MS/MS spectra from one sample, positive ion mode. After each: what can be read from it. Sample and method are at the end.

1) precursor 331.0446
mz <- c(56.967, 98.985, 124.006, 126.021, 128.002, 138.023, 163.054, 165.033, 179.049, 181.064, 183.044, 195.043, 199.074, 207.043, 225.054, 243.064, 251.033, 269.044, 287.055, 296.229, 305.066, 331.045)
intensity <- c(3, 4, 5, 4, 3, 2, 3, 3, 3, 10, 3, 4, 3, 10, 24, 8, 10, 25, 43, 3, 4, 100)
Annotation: Likely calcium adduct ion: CaC10H15N2O8+. A better scan would help confirm this. Estimated probability 0.59. Observed at 33 s.

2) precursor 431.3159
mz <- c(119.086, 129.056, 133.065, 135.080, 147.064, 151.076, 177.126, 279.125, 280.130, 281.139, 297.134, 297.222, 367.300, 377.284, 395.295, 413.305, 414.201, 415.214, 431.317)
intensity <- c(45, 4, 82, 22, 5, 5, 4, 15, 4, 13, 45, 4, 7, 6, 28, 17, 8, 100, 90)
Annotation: Mass differences fit H2O to 413.305, 2 H2O to 395.295. Main product ions: 395.295 C27H39O2+, 135.080 C9H11O+, 133.065 C9H9O+, 119.086 C9H11+. The ion is C27H43O4+. Class: Steroids and steroid derivatives. Estimated probability 0.94. Observed at 43 s.

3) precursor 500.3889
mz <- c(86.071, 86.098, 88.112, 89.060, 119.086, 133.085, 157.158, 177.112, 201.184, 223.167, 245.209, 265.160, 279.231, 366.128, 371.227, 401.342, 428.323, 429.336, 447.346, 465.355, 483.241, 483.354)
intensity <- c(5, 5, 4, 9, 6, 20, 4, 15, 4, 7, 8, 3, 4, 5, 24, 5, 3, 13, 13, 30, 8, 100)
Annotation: Small ions: 119.086 C9H11+, 89.060 C4H9O2+, 86.071 C3H8N3+. Observed at 47 s.

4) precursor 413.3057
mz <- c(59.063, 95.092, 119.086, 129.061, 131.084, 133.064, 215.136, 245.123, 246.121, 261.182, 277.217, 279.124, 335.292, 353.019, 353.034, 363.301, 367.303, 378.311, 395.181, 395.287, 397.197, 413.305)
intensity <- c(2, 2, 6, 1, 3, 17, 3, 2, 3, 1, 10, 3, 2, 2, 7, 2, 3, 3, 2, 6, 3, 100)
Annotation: Small ions: 119.086 C9H11+. Observed at 73 s.

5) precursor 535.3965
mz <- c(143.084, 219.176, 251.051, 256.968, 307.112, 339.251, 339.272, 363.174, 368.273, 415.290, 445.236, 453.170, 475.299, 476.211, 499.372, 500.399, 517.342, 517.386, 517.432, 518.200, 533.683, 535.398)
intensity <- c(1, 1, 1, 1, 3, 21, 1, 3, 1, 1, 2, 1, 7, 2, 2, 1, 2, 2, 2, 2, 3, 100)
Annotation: Mass differences fit H2O to 517.386, 2 H2O to 499.372. Observed at 77 s.

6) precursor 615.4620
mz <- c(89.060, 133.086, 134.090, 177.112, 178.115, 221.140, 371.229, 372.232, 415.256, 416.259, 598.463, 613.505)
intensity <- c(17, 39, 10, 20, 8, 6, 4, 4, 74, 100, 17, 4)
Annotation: The ion is C36H64NaO6+. This ion alone may not settle the call. Observed at 116 s.

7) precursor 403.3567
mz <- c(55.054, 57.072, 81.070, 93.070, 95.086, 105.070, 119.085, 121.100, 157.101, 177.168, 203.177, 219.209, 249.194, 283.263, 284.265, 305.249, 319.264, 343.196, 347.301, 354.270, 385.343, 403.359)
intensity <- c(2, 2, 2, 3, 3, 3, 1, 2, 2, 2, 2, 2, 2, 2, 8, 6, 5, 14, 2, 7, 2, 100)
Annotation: Mass differences fit H2O to 385.343. Small ions: 157.101 C12H13+, 105.070 C8H9+, 95.086 C7H11+, 93.070 C7H9+, 81.070 C6H9+. Observed at 117 s.

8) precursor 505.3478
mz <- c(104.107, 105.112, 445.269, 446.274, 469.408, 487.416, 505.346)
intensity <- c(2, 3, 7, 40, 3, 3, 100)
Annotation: Mass differences fit C3H9N to 446.274. Small ions: 104.107 C5H14NO+. Observed at 123 s.

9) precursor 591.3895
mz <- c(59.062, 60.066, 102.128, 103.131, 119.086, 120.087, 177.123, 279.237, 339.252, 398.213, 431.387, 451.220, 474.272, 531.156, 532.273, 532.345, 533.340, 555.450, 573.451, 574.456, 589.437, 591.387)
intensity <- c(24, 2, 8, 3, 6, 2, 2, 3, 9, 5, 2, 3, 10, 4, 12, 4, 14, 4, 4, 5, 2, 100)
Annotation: Tentative composition C29H60KO9+. This ion alone may not settle the call. Observed at 126 s.

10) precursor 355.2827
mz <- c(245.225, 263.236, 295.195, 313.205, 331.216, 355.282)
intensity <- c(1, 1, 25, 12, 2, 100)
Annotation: The ion is C19H40NaO4+. This ion alone may not settle the call. Observed at 135 s.

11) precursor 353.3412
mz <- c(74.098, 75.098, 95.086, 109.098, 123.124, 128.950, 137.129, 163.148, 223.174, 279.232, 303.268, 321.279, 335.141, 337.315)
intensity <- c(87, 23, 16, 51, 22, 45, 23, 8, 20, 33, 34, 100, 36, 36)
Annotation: Small ions: 95.086 C7H11+. Observed at 175 s.

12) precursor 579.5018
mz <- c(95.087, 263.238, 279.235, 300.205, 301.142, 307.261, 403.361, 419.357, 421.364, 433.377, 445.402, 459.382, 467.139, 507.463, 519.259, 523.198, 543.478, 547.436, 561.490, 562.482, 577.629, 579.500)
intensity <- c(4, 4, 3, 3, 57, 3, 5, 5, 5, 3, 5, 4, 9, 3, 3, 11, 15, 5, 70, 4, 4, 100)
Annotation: Mass differences fit H2O to 561.490, 2 H2O to 543.478. Observed at 234 s.

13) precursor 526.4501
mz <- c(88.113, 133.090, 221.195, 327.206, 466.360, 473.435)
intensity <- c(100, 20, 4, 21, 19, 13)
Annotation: Small ions: 88.113 C5H14N+. Tentative formulas, best first: C31H60NO5+, score 0.33. Observed at 242 s.

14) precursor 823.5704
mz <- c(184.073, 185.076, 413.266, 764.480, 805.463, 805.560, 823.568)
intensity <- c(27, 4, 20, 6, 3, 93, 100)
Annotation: Mass differences fit H2O to 805.560. Tentatively the lipid PC 38:6;O (C46H80NO9P, [M+H]+). The selected precursor is its M+1 isotope peak. Estimated probability 0.65. Observed at 246 s.

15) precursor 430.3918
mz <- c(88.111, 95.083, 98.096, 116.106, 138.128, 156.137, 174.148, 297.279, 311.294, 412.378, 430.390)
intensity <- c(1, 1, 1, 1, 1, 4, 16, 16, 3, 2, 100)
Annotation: Mass differences fit H2O to 412.378. C25H52NO4+; most likely C25H51NO4 as [M+H]+. No structure assigned. Class: Fatty Acyls. Estimated probability 0.98. Observed at 260 s.
Ranked candidates for C25H51NO4 [M+H]+: CCCCCCCCCCCCCCCC(=O)OC(C)CN(CC(C)O)CC(C)O (in silico) 17%; not listed 83%

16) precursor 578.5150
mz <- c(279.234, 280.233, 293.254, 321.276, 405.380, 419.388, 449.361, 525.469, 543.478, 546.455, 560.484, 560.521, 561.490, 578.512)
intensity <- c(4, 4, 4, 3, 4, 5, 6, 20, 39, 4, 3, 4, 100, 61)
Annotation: Mass differences fit H2O + NH3 to 543.478. Fragment formulas: 561.490 C36H65O4+, 543.478 C36H63O3+, 525.469 C36H61O2+. C36H68NO4+; most likely C36H64O4 as [M+NH4]+. No structure assigned. Class: Fatty Acyls. Estimated probability 0.85. Observed at 266 s.
Ranked candidates for C36H64O4 [M+NH4]+: CCCCCCC1C=CC(CCCCCCCC(=O)O)C(C=CCCCCCCCC(=O)O)C1CCCCCC 30%; CCCCCC=CCC1C(CCCCCC)C=CC(CCCCCCCC(=O)O)C1CCCCCCCC(=O)O 13%; CCCCCC1C=CC(CCCCCCCCC(=O)O)C(C=CCCCCCCCCC(=O)O)C1CCCCC 9%; not listed 48%

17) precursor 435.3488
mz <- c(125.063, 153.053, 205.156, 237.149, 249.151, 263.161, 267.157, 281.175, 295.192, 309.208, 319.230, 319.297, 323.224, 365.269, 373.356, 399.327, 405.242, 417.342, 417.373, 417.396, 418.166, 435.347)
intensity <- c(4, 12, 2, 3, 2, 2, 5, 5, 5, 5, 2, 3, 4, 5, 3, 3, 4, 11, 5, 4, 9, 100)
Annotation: Mass differences fit 2 H2O to 399.327. Tentative composition C27H47O4+. Observed at 271 s.

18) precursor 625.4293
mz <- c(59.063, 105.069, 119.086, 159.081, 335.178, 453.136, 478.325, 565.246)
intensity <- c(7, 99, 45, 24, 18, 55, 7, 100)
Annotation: Peaks explained: 159.081 C11H11O+, 119.086 C9H11+, 105.069 C8H9+. Tentative composition C42H57O4+. Estimated probability 0.66. Observed at 301 s.

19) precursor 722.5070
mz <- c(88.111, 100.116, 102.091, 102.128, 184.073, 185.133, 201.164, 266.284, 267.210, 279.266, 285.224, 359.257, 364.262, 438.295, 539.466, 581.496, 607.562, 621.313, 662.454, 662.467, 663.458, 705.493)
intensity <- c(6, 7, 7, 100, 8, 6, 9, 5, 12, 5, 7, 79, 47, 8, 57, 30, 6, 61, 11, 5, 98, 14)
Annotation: Small ions: 102.128 C6H16N+, 88.111 C5H14N+. Observed at 302 s.

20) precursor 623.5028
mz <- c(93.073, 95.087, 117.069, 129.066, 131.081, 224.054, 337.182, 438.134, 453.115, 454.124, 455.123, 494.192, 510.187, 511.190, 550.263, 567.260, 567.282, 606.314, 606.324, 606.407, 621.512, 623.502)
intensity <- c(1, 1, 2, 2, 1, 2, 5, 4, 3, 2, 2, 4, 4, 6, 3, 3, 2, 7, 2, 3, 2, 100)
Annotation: Small ions: 131.081 C5H11N2O2+. Observed at 310 s.

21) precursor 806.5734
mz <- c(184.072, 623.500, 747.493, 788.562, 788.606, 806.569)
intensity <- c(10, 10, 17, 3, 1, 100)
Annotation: Mass differences fit H2O to 788.562. Fragments: 788.562 C46H79NO7P+, 747.493 C43H72O8P+. Probably PC 38:6, C46H80NO8P, as [M+H]+. Estimated probability 0.82. Observed at 312 s.

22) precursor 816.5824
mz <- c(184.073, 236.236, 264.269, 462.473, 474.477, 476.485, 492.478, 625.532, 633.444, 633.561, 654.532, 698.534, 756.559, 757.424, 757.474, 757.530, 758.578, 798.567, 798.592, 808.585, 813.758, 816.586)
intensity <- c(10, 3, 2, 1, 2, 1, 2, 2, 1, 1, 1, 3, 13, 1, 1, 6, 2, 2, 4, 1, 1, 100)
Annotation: Mass differences fit H2O to 798.567, C2H4O2 to 756.559. Observed at 315 s.

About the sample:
This injection: run type: pooled QC
Dataset: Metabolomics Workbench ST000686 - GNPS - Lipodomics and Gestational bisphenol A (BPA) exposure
